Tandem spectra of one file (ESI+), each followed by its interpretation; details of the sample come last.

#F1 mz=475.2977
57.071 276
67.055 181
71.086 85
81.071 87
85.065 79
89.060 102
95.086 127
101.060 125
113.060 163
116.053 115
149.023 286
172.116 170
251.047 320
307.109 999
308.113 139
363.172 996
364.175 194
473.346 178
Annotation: Ion formula probably C28H44O4P+. The call may need more than this one scan. Retention time: 0.8 min.

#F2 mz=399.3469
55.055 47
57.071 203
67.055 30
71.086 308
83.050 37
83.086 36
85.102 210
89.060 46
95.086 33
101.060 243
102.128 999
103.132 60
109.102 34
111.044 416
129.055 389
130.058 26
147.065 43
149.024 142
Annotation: Likely formula C24H46O4 ([M+H]+, ion C24H47O4+). Likely class: Fatty Acyls. Confidence 0.86. Retention time: 0.8 min.
Structure candidates for C24H46O4 [M+H]+, most likely first: Dilauroyl peroxide, CCCCCCCCCCCC(=O)OOC(=O)CCCCCCCCCCC (10%); bis(7-methyloctyl) hexanedioate, CC(C)CCCCCCOC(=O)CCCCC(=O)OCCCCCCC(C)C (7%); dinonyl hexanedioate, CCCCCCCCCOC(=O)CCCCC(=O)OCCCCCCCCC (6%); bis(4-methyloctyl) hexanedioate, CCCCC(C)CCCOC(=O)CCCCC(=O)OCCCC(C)CCCC (4%); something else (73%)
Assigned peaks: m/z 55.055 C4H7+; m/z 57.071 C4H9+; m/z 71.086 C5H11+; m/z 85.102 C6H13+; m/z 101.060 C5H9O2+; m/z 111.044 C6H7O2+; m/z 129.055 C6H9O3+; m/z 147.065 C6H11O4+

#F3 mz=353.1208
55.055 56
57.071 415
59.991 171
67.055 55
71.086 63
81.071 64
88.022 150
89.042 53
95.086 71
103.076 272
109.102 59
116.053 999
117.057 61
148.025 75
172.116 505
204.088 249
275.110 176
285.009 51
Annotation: Ion formula probably C15H22NaO8+. The call may need more than this one scan. Some main peaks are unassigned, so the spectrum may be mixed. Retention time: 0.8 min.

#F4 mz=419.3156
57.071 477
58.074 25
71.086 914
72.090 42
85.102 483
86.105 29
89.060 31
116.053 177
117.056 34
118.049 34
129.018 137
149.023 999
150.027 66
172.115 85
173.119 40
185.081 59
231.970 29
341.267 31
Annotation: Likely formula C26H42O4 ([M+H]+, ion C26H43O4+). Likely class: Benzene and substituted derivatives. Confidence 0.96. Retention time: 0.9 min.
Structure candidates for C26H42O4 [M+H]+, most likely first: Diisononyl phthalate, CC(C)CCCCCCOC(=O)c1ccccc1C(=O)OCCCCCCC(C)C (30%); Bis(3,5,5-trimethylhexyl) phthalate, CC(CCOC(=O)c1ccccc1C(=O)OCCC(C)CC(C)(C)C)CC(C)(C)C (5%); bis(2,4-dimethylheptyl) benzene-1,2-dicarboxylate, CCCC(C)CC(C)COC(=O)c1ccccc1C(=O)OCC(C)CC(C)CCC (3%); something else (62%)
Assigned peaks: m/z 57.071 C4H9+; m/z 71.086 C5H11+; m/z 85.102 C6H13+; m/z 129.018 C5H5O4+; m/z 149.023 C8H5O3+; m/z 185.081 C9H13O4+

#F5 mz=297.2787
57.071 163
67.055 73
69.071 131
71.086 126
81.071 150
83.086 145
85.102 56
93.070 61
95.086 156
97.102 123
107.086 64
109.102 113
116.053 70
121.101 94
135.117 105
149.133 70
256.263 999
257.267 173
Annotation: Likely formula C19H36O2 ([M+H]+, ion C19H37O2+). Confidence 0.81. Retention time: 0.9 min.
Assigned peaks: m/z 57.071 C4H9+; m/z 67.055 C5H7+; m/z 69.071 C5H9+; m/z 71.086 C5H11+; m/z 81.071 C6H9+; m/z 83.086 C6H11+; m/z 85.102 C6H13+; m/z 93.070 C7H9+; m/z 95.086 C7H11+; m/z 97.102 C7H13+; m/z 107.086 C8H11+ (loss of C11H26O2); m/z 109.102 C8H13+ (loss of C11H24O2); m/z 121.101 C9H13+ (loss of C10H24O2); m/z 135.117 C10H15+ (loss of C9H22O2); m/z 149.133 C11H17+ (loss of C8H20O2)

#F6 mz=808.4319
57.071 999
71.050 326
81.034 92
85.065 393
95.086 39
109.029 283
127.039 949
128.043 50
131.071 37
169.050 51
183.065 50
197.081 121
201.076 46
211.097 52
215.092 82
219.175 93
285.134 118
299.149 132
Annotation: By mass alone: 127.039 C6H7O3+, 109.029 C6H5O2+, 85.065 C5H9O+, 81.034 C5H5O+. Retention time: 0.9 min.

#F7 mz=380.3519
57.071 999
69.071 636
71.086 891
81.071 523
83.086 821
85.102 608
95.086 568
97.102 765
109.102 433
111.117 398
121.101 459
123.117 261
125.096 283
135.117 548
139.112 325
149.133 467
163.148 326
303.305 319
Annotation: By mass alone: 163.148 C12H19+, 149.133 C11H17+, 139.112 C9H15O+, 135.117 C10H15+, 125.096 C8H13O+, 123.117 C9H15+, 121.101 C9H13+, 111.117 C8H15+, 109.102 C8H13+, 97.102 C7H13+, 95.086 C7H11+, 85.102 C6H13+, 83.086 C6H11+, 81.071 C6H9+. Retention time: 0.9 min.

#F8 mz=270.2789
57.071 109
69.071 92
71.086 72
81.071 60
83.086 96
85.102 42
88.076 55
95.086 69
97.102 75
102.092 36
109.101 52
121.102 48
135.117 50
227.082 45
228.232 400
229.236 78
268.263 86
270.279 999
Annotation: Likely formula C17H35NO ([M+H]+, ion C17H36NO+). Confidence 0.84. Retention time: 0.9 min.
Assigned peaks: m/z 57.071 C4H9+; m/z 69.071 C5H9+; m/z 71.086 C5H11+ (loss of C12H25NO); m/z 81.071 C6H9+ (loss of C11H27NO); m/z 83.086 C6H11+ (loss of C11H25NO); m/z 85.102 C6H13+ (loss of C11H23NO); m/z 88.076 C4H10NO+ (loss of C13H26); m/z 95.086 C7H11+ (loss of C10H25NO); m/z 97.102 C7H13+ (loss of C10H23NO); m/z 102.092 C5H12NO+ (loss of C12H24); m/z 109.101 C8H13+ (loss of C9H23NO); m/z 121.102 C9H13+ (loss of C8H23NO); m/z 135.117 C10H15+ (loss of C7H21NO); m/z 228.232 C14H30NO+ (loss of C3H6); m/z 270.279 precursor

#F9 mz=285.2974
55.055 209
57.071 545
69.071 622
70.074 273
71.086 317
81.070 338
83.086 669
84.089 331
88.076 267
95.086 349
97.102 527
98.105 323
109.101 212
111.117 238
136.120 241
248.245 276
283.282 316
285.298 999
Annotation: By mass alone: 83.086 C6H11+, 81.070 C6H9+. Retention time: 1.0 min.

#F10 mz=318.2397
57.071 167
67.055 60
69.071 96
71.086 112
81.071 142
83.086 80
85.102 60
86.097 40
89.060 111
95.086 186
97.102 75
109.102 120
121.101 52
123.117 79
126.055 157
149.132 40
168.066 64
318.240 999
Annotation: Ion formula probably C18H33NNaO2+. Another ion of the same compound would help confirm this. Confidence 0.63. Retention time: 1.0 min.
Assigned peaks: m/z 57.071 C4H9+; m/z 67.055 C5H7+; m/z 69.071 C5H9+; m/z 71.086 C5H11+; m/z 81.071 C6H9+; m/z 83.086 C6H11+; m/z 85.102 C6H13+; m/z 86.097 C5H12N+; m/z 95.086 C7H11+; m/z 97.102 C7H13+; m/z 109.102 C8H13+; m/z 121.101 C9H13+ (loss of C9H20NNaO2); m/z 123.117 C9H15+ (loss of C9H18NNaO2); m/z 126.055 C6H8NO2+ (loss of C12H25Na); m/z 149.132 C11H17+ (loss of C7H16NNaO2); m/z 318.240 precursor

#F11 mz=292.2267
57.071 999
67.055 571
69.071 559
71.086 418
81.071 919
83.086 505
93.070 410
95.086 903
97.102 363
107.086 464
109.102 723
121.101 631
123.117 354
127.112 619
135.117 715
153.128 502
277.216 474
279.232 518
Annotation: By mass alone: 153.128 C10H17O+, 135.117 C10H15+, 127.112 C8H15O+, 123.117 C9H15+, 121.101 C9H13+, 109.102 C8H13+, 107.086 C8H11+, 97.102 C7H13+, 95.086 C7H11+, 93.070 C7H9+, 83.086 C6H11+, 81.071 C6H9+. Retention time: 1.0 min.

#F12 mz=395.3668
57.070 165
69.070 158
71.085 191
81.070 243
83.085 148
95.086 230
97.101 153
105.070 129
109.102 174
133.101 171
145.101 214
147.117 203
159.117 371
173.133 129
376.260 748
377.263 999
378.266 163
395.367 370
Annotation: Ion formula probably C29H47+. Confidence 0.68. Retention time: 1.0 min.
Assigned peaks: m/z 57.070 C4H9+; m/z 69.070 C5H9+; m/z 71.085 C5H11+; m/z 81.070 C6H9+; m/z 83.085 C6H11+; m/z 95.086 C7H11+; m/z 97.101 C7H13+; m/z 105.070 C8H9+; m/z 109.102 C8H13+; m/z 133.101 C10H13+; m/z 145.101 C11H13+; m/z 147.117 C11H15+; m/z 159.117 C12H15+; m/z 173.133 C13H17+; m/z 395.367 precursor

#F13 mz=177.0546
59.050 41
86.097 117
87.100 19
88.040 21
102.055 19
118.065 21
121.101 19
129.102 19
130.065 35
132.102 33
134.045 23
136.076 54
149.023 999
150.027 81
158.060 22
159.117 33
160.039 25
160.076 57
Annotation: Mass differences fit C2H4 to 149.023. By mass alone: 149.023 C8H5O3+. Often a marker: 149.023 (phthalate); isomers are possible. Retention time: 1.0 min.

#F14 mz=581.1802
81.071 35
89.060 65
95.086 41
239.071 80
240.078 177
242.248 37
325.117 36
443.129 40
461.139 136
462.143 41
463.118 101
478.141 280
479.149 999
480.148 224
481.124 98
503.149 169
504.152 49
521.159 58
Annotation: Likely formula C34H28O9 ([M+H]+, ion C34H29O9+). Retention time: 1.0 min.

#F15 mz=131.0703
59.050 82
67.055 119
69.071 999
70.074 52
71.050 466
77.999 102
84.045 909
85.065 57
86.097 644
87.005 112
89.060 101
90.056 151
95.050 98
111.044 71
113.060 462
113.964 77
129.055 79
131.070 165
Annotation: Mass differences fit H2O to 113.060, C2H2O to 89.060, C2H4O2 to 71.050, CH2O2 + H2O to 67.055. By mass alone: 129.055 C6H9O3+, 113.060 C6H9O2+, 90.056 C3H8NO2+, 89.060 C4H9O2+, 85.065 C5H9O+, 84.045 C4H6NO+. Often a marker: 84.045 (glutamate or glutamine fragment); isomers are possible. Retention time: 1.0 min.

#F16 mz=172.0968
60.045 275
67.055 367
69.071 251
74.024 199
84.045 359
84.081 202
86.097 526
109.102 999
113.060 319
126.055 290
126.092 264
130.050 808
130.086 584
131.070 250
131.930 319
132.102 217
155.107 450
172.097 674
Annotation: Likely formula C8H13NO3 ([M+H]+, ion C8H14NO3+). Confidence 0.80. Retention time: 1.1 min.
Assigned peaks: m/z 60.045 C2H6NO+ (loss of C6H8O2); m/z 67.055 C5H7+ (loss of C3H7NO3); m/z 69.071 C5H9+ (loss of C3H5NO3); m/z 74.024 C2H4NO2+ (loss of C6H10O); m/z 84.045 C4H6NO+ (loss of C4H8O2); m/z 84.081 C5H10N+ (loss of C3H4O3); m/z 86.097 C5H12N+ (loss of C3H2O3); m/z 113.060 C6H9O2+ (loss of C2H5NO); m/z 126.055 C6H8NO2+ (loss of C2H6O); m/z 126.092 C7H12NO+ (loss of CH2O2); m/z 130.050 C5H8NO3+ (loss of C3H6); m/z 130.086 C6H12NO2+ (loss of C2H2O); m/z 131.070 C6H11O3+ (loss of C2H3N); m/z 172.097 precursor

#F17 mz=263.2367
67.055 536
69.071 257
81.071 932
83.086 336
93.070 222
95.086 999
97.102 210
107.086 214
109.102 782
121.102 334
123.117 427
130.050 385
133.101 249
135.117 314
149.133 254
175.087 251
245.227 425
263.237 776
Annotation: Mass differences fit H2O to 245.227. By mass alone: 149.133 C11H17+, 135.117 C10H15+, 133.101 C10H13+, 123.117 C9H15+, 121.102 C9H13+, 109.102 C8H13+, 107.086 C8H11+, 97.102 C7H13+, 95.086 C7H11+, 93.070 C7H9+, 83.086 C6H11+, 81.071 C6H9+. Retention time: 1.1 min.

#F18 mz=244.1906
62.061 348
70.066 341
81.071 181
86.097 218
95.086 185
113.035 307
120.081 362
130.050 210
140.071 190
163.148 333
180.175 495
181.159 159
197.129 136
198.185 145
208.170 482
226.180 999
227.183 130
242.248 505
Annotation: Likely formula C13H25NO3 ([M+H]+, ion C13H26NO3+). Confidence 0.84. Retention time: 1.1 min.
Assigned peaks: m/z 62.061 C2H8NO+ (loss of C11H18O2); m/z 70.066 C4H8N+ (loss of C9H18O3); m/z 81.071 C6H9+ (loss of C7H17NO3); m/z 86.097 C5H12N+ (loss of C8H14O3); m/z 95.086 C7H11+ (loss of C6H15NO3); m/z 120.081 C8H10N+ (loss of C5H16O3); m/z 130.050 C5H8NO3+ (loss of C8H18); m/z 163.148 C12H19+ (loss of CH7NO3); m/z 180.175 C12H22N+ (loss of CH2O2 + H2O); m/z 181.159 C12H21O+ (loss of CH5NO2); m/z 198.185 C12H24NO+ (loss of CH2O2); m/z 208.170 C13H22NO+ (loss of 2 H2O); m/z 226.180 C13H24NO2+ (loss of H2O)

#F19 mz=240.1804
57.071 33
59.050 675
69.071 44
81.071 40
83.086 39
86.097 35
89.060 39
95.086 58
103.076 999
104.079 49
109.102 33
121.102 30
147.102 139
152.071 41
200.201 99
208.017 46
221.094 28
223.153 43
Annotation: Tentatively Tetraglyme, COCCOCCOCCOCCOC (C10H22O5, [M+NH4]+). Confidence 0.64. Retention time: 1.1 min.
Structure candidates for C10H22O5 [M+NH4]+, most likely first: Tetraglyme, COCCOCCOCCOCCOC (64%); something else (36%)
Assigned peaks: m/z 59.050 C3H7O+ (loss of C7H19NO4); m/z 69.071 C5H9+ (loss of C5H17NO5); m/z 95.086 C7H11+ (loss of C3H15NO5); m/z 103.076 C5H11O2+ (loss of C5H15NO3); m/z 147.102 C7H15O3+ (loss of C3H11NO2)

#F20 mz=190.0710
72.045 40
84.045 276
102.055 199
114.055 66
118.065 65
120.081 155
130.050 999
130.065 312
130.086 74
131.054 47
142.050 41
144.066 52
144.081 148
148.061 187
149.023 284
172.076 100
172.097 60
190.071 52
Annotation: Tentatively N-acetyl-dl-glutamic acid, CC(=O)NC(CCC(=O)O)C(=O)O (C7H11NO5, [M+H]+). Confidence 0.70. Retention time: 1.1 min.
Structure candidates for C7H11NO5 [M+H]+, most likely first: N-acetyl-dl-glutamic acid, CC(=O)NC(CCC(=O)O)C(=O)O (70%); something else (30%)
Assigned peaks: m/z 72.045 C3H6NO+ (loss of C4H6O4); m/z 84.045 C4H6NO+ (loss of C3H6O4); m/z 102.055 C4H8NO2+ (loss of C3H4O3); m/z 114.055 C5H8NO2+ (loss of C2H4O3); m/z 130.050 C5H8NO3+ (loss of C2H4O2); m/z 142.050 C6H8NO3+ (loss of CH4O2); m/z 144.066 C6H10NO3+ (loss of CH2O2); m/z 148.061 C5H10NO4+ (loss of C2H2O); m/z 190.071 precursor

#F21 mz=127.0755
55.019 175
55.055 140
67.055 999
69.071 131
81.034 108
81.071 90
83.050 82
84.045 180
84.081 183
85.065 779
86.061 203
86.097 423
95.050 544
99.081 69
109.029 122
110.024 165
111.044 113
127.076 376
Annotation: Mass differences fit CH4O to 95.050, C2H2O to 85.065, C2H6O to 81.034, C2H4O2 to 67.055. By mass alone: 111.044 C6H7O2+, 99.081 C6H11O+, 95.050 C6H7O+, 86.061 C4H8NO+, 85.065 C5H9O+, 84.045 C4H6NO+, 83.050 C5H7O+, 81.071 C6H9+, 81.034 C5H5O+. Often a marker: 84.045 (glutamate or glutamine fragment); isomers are possible. Retention time: 1.1 min.

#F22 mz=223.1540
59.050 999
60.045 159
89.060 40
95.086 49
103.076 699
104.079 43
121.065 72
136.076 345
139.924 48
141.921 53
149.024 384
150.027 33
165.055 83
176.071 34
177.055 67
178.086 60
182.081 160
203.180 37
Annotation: Ion formula probably C10H23O5+. Another ion of the same compound would help confirm this. Confidence 0.82. Retention time: 1.1 min.
Assigned peaks: m/z 59.050 C3H7O+ (loss of C7H16O4); m/z 89.060 C4H9O2+ (loss of C6H14O3); m/z 95.086 C7H11+ (loss of C3H12O5); m/z 103.076 C5H11O2+ (loss of C5H12O3); m/z 121.065 C8H9O+ (loss of C2H14O4)

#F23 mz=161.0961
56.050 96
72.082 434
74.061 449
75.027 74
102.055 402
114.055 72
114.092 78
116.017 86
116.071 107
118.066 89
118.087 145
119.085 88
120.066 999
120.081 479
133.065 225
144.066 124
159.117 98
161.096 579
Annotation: Mass differences fit C2H4 to 133.065. By mass alone: 133.065 C9H9O+, 120.081 C8H10N+, 119.085 C9H11+, 118.066 C8H8N+. Often a marker: 120.081 (phenylalanine immonium); isomers are possible. Retention time: 1.1 min.

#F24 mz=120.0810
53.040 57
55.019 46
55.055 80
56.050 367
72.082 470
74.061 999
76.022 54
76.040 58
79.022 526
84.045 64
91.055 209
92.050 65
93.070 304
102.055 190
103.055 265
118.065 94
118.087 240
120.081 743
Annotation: Ion formula C8H10N+; adduct and structure open. May be an in-source fragment. Retention time: 1.2 min.

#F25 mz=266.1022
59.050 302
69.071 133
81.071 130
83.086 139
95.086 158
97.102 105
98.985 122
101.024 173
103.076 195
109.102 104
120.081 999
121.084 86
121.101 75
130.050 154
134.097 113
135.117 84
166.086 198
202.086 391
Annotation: [M+H]+ of C13H15NO5, probably N-succinyl-phenylalanine, O=C(O)CCC(=O)NC(Cc1ccccc1)C(=O)O. Confidence 0.72. Retention time: 1.2 min.
Structure candidates for C13H15NO5 [M+H]+, most likely first: N-succinyl-phenylalanine, O=C(O)CCC(=O)NC(Cc1ccccc1)C(=O)O (72%); something else (28%)
Assigned peaks: m/z 59.050 C3H7O+; m/z 69.071 C5H9+ (loss of C8H7NO5); m/z 81.071 C6H9+ (loss of C7H7NO5); m/z 83.086 C6H11+ (loss of C7H5NO5); m/z 95.086 C7H11+ (loss of C6H5NO5); m/z 97.102 C7H13+ (loss of C6H3NO5); m/z 101.024 C4H5O3+ from *C(=O)CCC(=O)O; m/z 103.076 C5H11O2+ (loss of C8H5NO3); m/z 109.102 C8H13+ (loss of C5H3NO5); m/z 120.081 C8H10N+ phenylalanine immonium; m/z 121.101 C9H13+ (loss of C4H3NO5); m/z 130.050 C5H8NO3+ (loss of C8H8O2); m/z 134.097 C9H12N+ (loss of C4H4O5); m/z 135.117 C10H15+ (loss of C3HNO5); m/z 166.086 C9H12NO2+ from *NC(Cc1ccccc1)C(=O)O; m/z 202.086 C12H12NO2+ (loss of CH2O2 + H2O)

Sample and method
Organism: Streptomyces nojiriensis
MS platform: Q Exactive HF
Study design: Culture extracts of Streptomyces nojiriensis JCM 3382 were profiled by LC-MS/MS and GNPS molecular networking to detect secondary metabolites such as nojirimycin, tambromycins, setomimycin and linearmycins. The three runs are replicate extracts of one strain with no comparison groups.
Genotype: wild type
Strain: JCM 3382
Material: culture extract
Genome: CP071139
Dataset: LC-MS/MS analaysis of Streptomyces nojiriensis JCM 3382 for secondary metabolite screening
